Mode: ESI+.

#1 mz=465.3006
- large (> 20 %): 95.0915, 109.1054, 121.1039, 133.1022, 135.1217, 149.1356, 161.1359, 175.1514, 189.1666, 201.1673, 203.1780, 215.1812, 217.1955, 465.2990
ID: Ion C27H45O4S+, likely [M+H-2H2O]+ of C27H48O6S; structure open. RT 6.0 min.

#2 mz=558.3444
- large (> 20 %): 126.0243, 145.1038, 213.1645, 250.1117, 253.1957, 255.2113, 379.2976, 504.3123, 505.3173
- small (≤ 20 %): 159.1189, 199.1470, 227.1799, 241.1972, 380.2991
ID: Tentatively CC(CCCC(C)C1CCC2C3C(O)CC4CC(O)CCC4(C)C3CC(O)C12C)C(=O)NCCS(=O)(=O)O or a related isomer (C29H51NO7S, [M+H]+). Likely class: Steroids and steroid derivatives. Estimated probability 0.52. RT 4.9 min.
Fragment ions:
- 379.2976 = C27H39O+ (loss of C2H13NO6S)
- 255.2113 = C19H27+
- 253.1957 = C19H25+
- 250.1117 = C10H20NO4S+
- 227.1799 = C17H23+
- 213.1645 = C16H21+
- 199.1470 = C15H19+
- 145.1038 = C8H17S+
Ranked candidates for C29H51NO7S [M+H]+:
- 0.27 CC(CCCC(C)C1CCC2C3C(O)CC4CC(O)CCC4(C)C3CC(O)C12C)C(=O)NCCS(=O)(=O)O
- 0.06 CC(CCCC(C)C1C(O)CC2C3C(O)CC4CC(O)CCC4(C)C3CCC21C)C(=O)NCCS(=O)(=O)O (in silico)
- 0.05 CC(CCCC(C)C1CCC2C3C(O)CC4CC(O)CC(O)C4(C)C3CCC12C)C(=O)NCCS(=O)(=O)O
- 0.62 other

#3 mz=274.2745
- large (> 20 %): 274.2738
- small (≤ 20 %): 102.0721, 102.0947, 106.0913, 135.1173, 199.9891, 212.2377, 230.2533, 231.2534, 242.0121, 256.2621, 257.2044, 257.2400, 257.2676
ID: Composition C16H36NO2+; not identified further. This scan alone may not settle the call. RT 4.7 min.

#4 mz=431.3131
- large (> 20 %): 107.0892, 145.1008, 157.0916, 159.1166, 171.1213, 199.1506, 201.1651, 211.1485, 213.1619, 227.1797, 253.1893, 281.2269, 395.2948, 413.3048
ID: [M+H-2H2O]+ of C27H46O6; probably CC(CCCC(CO)C(=O)O)C1CCC2C3C(O)CC4CC(O)CCC4(C)C3CC(O)C12C or a near isomer. Likely class: Steroids and steroid derivatives. Estimated probability 0.77. RT 5.0 min.
Fragment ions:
- 413.3048 = C27H41O3+ (loss of H2O)
- 395.2948 = C27H39O2+ (loss of 2 H2O)
- 281.2269 = C21H29+ (loss of C6H14O4)
- 227.1797 = C17H23+
- 211.1485 = C16H19+
- 201.1651 = C15H21+
- 159.1166 = C12H15+
- 145.1008 = C11H13+

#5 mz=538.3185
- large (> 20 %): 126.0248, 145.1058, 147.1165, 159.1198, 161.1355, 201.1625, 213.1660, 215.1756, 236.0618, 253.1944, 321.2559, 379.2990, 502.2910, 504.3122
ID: Composition C29H48NO6S+; not identified further. Estimated probability 0.99. RT 4.9 min.
Fragment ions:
- 379.2990 = C27H39O+ (loss of C2H9NO5S)
- 321.2559 = C24H33+
- 253.1944 = C19H25+
- 213.1660 = C13H25S+
- 201.1625 = C15H21+
- 161.1355 = C9H21S+
- 159.1198 = C9H19S+
- 147.1165 = C11H15+
- 145.1058 = C8H17S+

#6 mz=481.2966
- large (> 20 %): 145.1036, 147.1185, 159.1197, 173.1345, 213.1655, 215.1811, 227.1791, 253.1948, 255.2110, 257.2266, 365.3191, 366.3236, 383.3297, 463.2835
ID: Ion C27H45O5S+, likely [M+H-2H2O]+ of C27H48O7S; structure open. Estimated probability 0.93. RT 5.4 min.
Fragment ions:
- 383.3297 = C27H43O+ (loss of H2O4S)
- 257.2266 = C19H29+
- 255.2110 = C19H27+
- 253.1948 = C19H25+
- 227.1791 = C17H23+
- 215.1811 = C16H23+
- 213.1655 = C16H21+
- 159.1197 = C9H19S+
- 145.1036 = C8H17S+
Ranked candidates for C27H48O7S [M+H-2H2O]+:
- 0.10 CC(CCCC(C)C1CCC2C3C(O)CC4CC(O)CCC4(C)C3CC(O)C12C)COS(=O)(=O)O (in silico)
- 0.90 other

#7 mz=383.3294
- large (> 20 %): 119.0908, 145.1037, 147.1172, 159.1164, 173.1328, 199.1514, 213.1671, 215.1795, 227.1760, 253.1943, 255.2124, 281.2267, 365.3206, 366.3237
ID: Ion C27H43O+, likely [M+H-2H2O]+ of C27H46O3; structure open. Likely class: Steroids and steroid derivatives. Estimated probability 0.79. RT 5.4 min.
Fragment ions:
- 365.3206 = C27H41+ (loss of H2O)
- 281.2267 = C21H29+ (loss of C6H14O)
- 255.2124 = C19H27+ (loss of C8H16O)
- 253.1943 = C19H25+ (loss of C8H18O)
- 215.1795 = C16H23+ (loss of C11H20O)
- 173.1328 = C13H17+
- 159.1164 = C12H15+
- 147.1172 = C11H15+
Ranked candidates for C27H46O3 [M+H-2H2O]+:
- 0.11 CC(C)=CCCC(C)C1CCC2C3C(O)CC4CC(O)CCC4(C)C3CC(O)C12C
- 0.89 other

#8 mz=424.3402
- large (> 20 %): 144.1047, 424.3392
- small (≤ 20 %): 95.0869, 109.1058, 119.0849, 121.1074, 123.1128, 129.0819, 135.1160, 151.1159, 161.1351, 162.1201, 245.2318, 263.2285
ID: Ion formula probably C25H46NO4+. RT 5.7 min.

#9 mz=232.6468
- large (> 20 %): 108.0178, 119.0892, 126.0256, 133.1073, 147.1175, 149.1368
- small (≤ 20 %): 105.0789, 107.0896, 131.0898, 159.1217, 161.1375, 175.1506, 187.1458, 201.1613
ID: No annotation. RT 4.7 min.

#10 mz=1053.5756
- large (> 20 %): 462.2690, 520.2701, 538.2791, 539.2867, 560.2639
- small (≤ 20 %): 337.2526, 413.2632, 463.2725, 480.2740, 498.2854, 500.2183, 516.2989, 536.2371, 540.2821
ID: Composition C52H90N2NaO14S2+; not identified further. Some main peaks are unassigned, so the spectrum may be mixed. RT 4.4 min.

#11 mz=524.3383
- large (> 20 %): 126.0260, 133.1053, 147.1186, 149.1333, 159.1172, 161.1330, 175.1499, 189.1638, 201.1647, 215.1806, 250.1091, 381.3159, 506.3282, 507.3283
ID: Tentatively 3alpha,7alpha-dihydroxy-5beta-cholestan-26-oyl taurine, CC(CCCC(C)C1CCC2C3C(O)CC4CC(O)CCC4(C)C3CCC12C)C(=O)NCCS(=O)(=O)O or a related isomer (C29H51NO6S, [M+H-H2O]+). Likely class: Steroids and steroid derivatives. Estimated probability 0.51. RT 5.3 min.
Fragment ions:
- 506.3282 = C29H48NO4S+ (loss of H2O)
- 381.3159 = C27H41O+ (loss of C2H9NO4S)
- 215.1806 = C16H23+
- 201.1647 = C15H21+
- 189.1638 = C14H21+
- 161.1330 = C12H17+
- 159.1172 = C12H15+
- 149.1333 = C11H17+
- 133.1053 = C7H17S+
Ranked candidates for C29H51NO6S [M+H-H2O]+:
- 0.41 3alpha,7alpha-dihydroxy-5beta-cholestan-26-oyl taurine, CC(CCCC(C)C1CCC2C3C(O)CC4CC(O)CCC4(C)C3CCC12C)C(=O)NCCS(=O)(=O)O
- 0.59 other

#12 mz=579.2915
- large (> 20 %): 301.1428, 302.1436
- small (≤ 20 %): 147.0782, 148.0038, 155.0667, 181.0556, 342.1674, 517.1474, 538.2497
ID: Ion formula probably C32H44NaO8+. Estimated probability 0.72. RT 6.4 min.
Fragment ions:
- 147.0782 = C8H12NaO+

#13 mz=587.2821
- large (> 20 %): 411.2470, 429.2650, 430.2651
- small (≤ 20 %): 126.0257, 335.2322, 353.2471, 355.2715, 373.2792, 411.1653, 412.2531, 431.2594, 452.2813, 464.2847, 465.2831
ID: Ion formula probably C30H44NaO10+. This ion alone may not settle the call. RT 4.6 min.

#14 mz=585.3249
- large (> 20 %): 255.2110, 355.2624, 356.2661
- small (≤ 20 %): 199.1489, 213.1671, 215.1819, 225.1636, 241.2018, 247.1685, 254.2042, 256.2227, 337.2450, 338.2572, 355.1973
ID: [M+H]+ of C30H48O11; probably Cholic acid glucuronide, CC(CCC(=O)O)C1CCC2C3C(O)CC4CC(OC5OC(C(=O)O)C(O)C(O)C5O)CCC4(C)C3CC(O)C12C or a near isomer. Likely class: Steroids and steroid derivatives. Estimated probability 0.87. RT 4.5 min.
Fragment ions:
- 355.2624 = C24H35O2+
- 355.1973 = C15H31O9+
- 255.2110 = C19H27+
- 254.2042 = C19H26+•
- 247.1685 = C16H23O2+
- 225.1636 = C17H21+
- 199.1489 = C15H19+

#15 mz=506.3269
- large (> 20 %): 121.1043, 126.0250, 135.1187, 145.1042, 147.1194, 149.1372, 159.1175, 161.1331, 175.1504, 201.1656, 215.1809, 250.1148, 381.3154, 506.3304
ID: Ion C29H48NO4S+, likely [M+H-2H2O]+ of C29H51NO6S; structure open. Likely class: Steroids and steroid derivatives. Estimated probability 0.93. RT 5.3 min.
Fragment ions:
- 506.3304 = precursor
- 381.3154 = C27H41O+ (loss of C2H7NO3S)
- 215.1809 = C16H23+
- 175.1504 = C10H23S+
- 161.1331 = C12H17+
- 159.1175 = C12H15+
- 147.1194 = C8H19S+
- 145.1042 = C8H17S+
Ranked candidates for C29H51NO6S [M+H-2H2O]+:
- 0.48 3alpha,7alpha-dihydroxy-5beta-cholestan-26-oyl taurine, CC(CCCC(C)C1CCC2C3C(O)CC4CC(O)CCC4(C)C3CCC12C)C(=O)NCCS(=O)(=O)O
- 0.52 other

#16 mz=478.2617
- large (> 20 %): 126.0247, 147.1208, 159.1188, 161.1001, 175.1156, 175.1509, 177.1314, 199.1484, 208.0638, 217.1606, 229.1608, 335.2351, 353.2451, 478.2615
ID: Ion C26H40NO5S+, likely [M+H]+ of C26H39NO5S; structure open. Likely class: Steroids and steroid derivatives. Estimated probability 0.89. RT 4.9 min.
Fragment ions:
- 478.2615 = precursor
- 335.2351 = C24H31O+ (loss of C2H9NO4S)
- 208.0638 = C7H14NO4S+
- 199.1484 = C15H19+
- 177.1314 = C9H21OS+
- 175.1509 = C10H23S+
- 175.1156 = C9H19OS+
- 161.1001 = C8H17OS+
- 147.1208 = C8H19S+
Ranked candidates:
- 0.17 CC(CCC(=O)NCCS(=O)(=O)O)C1CCC2C3C=CC4=CC(=O)CCC4(C)C3CCC12C as [M+H]+ (in silico)
- 0.06 CC(CCC(=O)NCCS(=O)(=O)O)C1CCC2C3C(O)CC4=CC(=O)CCC4(C)C3CCC12C as [M+H-H2O]+
- 0.77 other

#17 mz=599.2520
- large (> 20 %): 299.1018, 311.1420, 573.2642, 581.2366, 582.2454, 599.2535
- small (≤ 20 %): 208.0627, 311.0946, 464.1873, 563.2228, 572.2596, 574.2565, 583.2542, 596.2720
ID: Ion formula probably C33H35N4O7+. This scan alone may not settle the call. Estimated probability 0.50. RT 4.5 min.
Fragment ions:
- 599.2535 = precursor
- 582.2454 = C33H34N4O6+•
- 581.2366 = C33H33N4O6+ (loss of H2O)
- 464.1873 = C30H26NO4+ (loss of C3H9N3O3)
- 299.1018 = C16H15N2O4+
- 208.0627 = C13H8N2O+•

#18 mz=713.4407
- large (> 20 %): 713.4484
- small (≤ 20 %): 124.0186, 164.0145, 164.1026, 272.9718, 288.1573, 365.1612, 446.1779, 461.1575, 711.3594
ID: Ion formula probably C36H66NaO12+. This ion alone may not settle the call. RT 6.2 min.

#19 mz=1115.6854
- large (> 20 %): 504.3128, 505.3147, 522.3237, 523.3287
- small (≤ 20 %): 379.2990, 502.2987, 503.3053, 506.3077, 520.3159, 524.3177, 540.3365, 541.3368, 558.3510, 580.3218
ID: Composition C58H103N2O14S2+; not identified further. Some main peaks are unassigned, so the spectrum may be mixed. RT 4.9 min.

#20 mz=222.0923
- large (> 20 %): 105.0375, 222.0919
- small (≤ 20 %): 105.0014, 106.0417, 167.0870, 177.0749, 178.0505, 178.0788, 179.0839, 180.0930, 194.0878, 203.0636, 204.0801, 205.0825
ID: Ion C15H12NO+, likely [M+H]+ of C15H11NO; structure open. RT 5.8 min.

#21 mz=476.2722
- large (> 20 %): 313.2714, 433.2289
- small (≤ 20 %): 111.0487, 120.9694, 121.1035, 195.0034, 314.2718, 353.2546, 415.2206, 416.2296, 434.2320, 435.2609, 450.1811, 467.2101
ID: Tentatively the lipid LPE 16:0 (C21H44NO7P, [M+Na]+). RT 5.8 min.

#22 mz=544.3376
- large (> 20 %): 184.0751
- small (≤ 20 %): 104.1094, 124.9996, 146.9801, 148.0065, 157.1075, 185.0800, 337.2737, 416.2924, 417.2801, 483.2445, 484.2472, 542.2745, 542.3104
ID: Probably LPC 20:4, C28H50NO7P, as [M+H]+. Estimated probability 0.70. RT 5.7 min.
Fragment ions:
- 337.2737 = C21H37O3+
- 184.0751 = C12H10NO+

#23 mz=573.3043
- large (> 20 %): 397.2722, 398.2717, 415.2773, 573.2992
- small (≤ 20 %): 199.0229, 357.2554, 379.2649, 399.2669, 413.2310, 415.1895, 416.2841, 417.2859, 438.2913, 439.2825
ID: Ion formula probably C30H46NaO9+. Estimated probability 0.79. RT 5.3 min.
Fragment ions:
- 573.2992 = precursor
- 397.2722 = C24H38NaO3+ (loss of C6H8O6)
- 379.2649 = C26H35O2+ (loss of C4H11NaO7)

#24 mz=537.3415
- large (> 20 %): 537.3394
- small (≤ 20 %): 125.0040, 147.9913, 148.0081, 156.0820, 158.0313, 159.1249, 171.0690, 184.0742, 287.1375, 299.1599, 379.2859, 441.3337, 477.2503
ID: Fragments with one fitting formula: 156.0820 C11H10N+. RT 6.2 min.

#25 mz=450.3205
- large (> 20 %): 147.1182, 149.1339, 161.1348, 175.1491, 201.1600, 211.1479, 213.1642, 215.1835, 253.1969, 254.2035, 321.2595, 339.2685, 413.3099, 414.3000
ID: Composition C26H44NO5+; not identified further. Likely class: Steroids and steroid derivatives. Estimated probability 1.00. RT 5.0 min.
Fragment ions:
- 414.3000 = C26H40NO3+ (loss of 2 H2O)
- 339.2685 = C24H35O+ (loss of C2H9NO4)
- 321.2595 = C24H33+ (loss of C2H11NO5)
- 254.2035 = C19H26+•
- 213.1642 = C16H21+
- 211.1479 = C16H19+
- 175.1491 = C13H19+
- 149.1339 = C11H17+
- 147.1182 = C11H15+

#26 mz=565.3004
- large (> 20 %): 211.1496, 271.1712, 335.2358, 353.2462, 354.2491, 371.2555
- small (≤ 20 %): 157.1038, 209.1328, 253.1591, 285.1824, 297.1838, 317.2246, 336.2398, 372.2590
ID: Ion formula probably C30H45O10+. Likely class: Steroids and steroid derivatives. Estimated probability 0.85. RT 4.5 min.
Fragment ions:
- 353.2462 = C24H33O2+
- 335.2358 = C24H31O+
- 297.1838 = C20H25O2+
- 271.1712 = C18H23O2+
- 253.1591 = C18H21O+
- 211.1496 = C16H19+
- 209.1328 = C16H17+

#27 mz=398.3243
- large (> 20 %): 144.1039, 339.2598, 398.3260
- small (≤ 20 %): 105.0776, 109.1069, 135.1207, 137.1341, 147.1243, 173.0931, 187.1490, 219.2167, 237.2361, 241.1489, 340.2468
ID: Ion formula probably C23H44NO4+. RT 5.6 min.

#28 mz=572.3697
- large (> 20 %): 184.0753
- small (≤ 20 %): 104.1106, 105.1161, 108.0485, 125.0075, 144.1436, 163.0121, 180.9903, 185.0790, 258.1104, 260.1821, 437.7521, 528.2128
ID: Tentatively the lipid LPC 22:4 (C30H54NO7P, [M+H]+). Estimated probability 0.51. RT 6.1 min.
Fragment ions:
- 184.0753 = C12H10NO+

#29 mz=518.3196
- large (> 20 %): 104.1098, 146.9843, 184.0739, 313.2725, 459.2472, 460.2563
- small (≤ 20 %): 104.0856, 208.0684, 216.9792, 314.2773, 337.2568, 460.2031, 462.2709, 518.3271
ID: Probably LPC 16:0, C24H50NO7P, as [M+Na]+. Estimated probability 0.89. RT 5.9 min.
Fragment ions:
- 518.3271 = precursor
- 459.2472 = C21H41NaO7P+ (loss of C3H9N)
- 313.2725 = C19H37O3+
- 146.9843 = C4H4O4P+

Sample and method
Source given for the study: animalia
Acquired on: maXis
Preparation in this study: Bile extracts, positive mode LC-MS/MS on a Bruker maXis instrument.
Method: positive mode LC-MS/MS, maXis
Material: bile
Study: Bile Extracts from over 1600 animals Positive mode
